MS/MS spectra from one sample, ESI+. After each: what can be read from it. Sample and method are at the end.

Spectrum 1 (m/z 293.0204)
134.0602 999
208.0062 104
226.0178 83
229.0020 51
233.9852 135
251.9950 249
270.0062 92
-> Candidate ion formulas, none certain: C10H10N2NaO5S+ (75% of fragment height). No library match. Eluted at 43 s.

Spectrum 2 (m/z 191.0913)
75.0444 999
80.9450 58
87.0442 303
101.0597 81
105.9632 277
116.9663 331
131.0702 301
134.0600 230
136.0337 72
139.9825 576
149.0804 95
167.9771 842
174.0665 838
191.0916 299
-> Tentative composition C8H15O5+. Eluted at 44 s.

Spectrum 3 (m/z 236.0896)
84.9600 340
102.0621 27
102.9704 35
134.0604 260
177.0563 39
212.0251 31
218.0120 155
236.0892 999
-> Tentative composition C10H15NNaO4+. Another ion of the same compound would help confirm this. Eluted at 45 s.

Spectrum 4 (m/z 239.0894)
87.8806 37
89.0599 563 C4H9O2+ (C6H7NaO3 lost)
105.0337 148 C7H5O+ (C3H11NaO4 lost)
133.0859 247 C6H13O3+ (C4H3NaO2 lost)
134.0607 44
163.0758 233 C10H11O2+ (H5NaO3 lost)
239.0892 999 C10H16NaO5+ (precursor)
-> [M+Na]+ of C10H16O5; best candidate, uncertain: Lactone G (AA-DEG), O=C1CCCCC(=O)OCCOCCO1. Another ion of the same compound would help confirm this. (p = 0.58). Eluted at 46 s.

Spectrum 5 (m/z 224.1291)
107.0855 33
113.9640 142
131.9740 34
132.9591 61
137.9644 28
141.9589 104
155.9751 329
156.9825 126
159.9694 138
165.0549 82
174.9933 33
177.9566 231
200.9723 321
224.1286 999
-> Tentative composition C12H18NO3+. The call may need more than this one scan. Much of the strong signal is not assigned to this ion. Eluted at 46 s.

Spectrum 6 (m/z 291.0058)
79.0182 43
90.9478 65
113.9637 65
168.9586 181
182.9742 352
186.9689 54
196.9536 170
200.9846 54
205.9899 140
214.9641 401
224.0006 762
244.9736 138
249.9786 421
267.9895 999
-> Reads as inorganic or metal-containing ion. (p = 0.80). Eluted at 47 s.

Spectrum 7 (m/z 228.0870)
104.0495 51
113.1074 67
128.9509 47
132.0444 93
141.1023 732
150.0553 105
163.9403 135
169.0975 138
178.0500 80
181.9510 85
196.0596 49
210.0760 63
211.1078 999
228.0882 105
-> Tentative composition C10H14NO5+. The call may need more than this one scan. Much of the strong signal is not assigned to this ion. Eluted at 48 s.

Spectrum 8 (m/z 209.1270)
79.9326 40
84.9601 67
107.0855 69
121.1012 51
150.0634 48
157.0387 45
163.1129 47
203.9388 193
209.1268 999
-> Low-mass fragments fit 121.1012 C9H13+, 107.0855 C8H11+. No confident formula. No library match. Eluted at 48 s.

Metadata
Species: Amycolatopsis
MS platform: Q-Exactive
Study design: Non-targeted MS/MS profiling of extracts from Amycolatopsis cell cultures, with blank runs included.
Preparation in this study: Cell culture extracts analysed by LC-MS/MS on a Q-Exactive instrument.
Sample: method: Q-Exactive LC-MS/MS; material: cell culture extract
Data set: Amycolatopsis Extracts
Repository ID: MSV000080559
